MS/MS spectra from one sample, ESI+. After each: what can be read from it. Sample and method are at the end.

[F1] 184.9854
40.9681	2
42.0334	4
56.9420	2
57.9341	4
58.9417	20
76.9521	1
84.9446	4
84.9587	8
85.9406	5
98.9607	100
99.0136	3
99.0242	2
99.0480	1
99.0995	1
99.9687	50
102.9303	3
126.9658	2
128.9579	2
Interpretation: Reads as inorganic or metal-containing ion. Retention time: 9.9 min.

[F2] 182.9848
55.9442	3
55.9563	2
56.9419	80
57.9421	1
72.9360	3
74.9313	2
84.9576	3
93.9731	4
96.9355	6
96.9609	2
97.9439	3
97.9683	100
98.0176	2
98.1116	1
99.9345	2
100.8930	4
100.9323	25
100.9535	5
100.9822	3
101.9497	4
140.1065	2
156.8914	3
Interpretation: Probably not a sample metabolite as such: iron adduct ion, FeC5H7N2O2+. Retention time: 9.9 min.

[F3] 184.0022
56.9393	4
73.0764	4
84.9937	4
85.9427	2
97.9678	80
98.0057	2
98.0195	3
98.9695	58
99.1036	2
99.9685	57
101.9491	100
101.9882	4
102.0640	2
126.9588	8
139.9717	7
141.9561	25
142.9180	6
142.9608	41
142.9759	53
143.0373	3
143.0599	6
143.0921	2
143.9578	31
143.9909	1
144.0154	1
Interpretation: Reads as inorganic or metal-containing ion. Retention time: 10.0 min.

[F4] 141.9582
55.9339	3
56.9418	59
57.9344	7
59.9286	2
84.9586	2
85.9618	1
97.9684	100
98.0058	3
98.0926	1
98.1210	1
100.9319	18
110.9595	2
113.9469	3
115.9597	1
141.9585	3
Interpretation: Reads as inorganic or metal-containing ion. Retention time: 10.0 min.

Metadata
Organism: Thapsia garganica
Preparation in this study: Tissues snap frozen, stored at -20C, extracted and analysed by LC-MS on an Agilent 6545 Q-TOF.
Study: Thapsia Chemical Defense
Tags: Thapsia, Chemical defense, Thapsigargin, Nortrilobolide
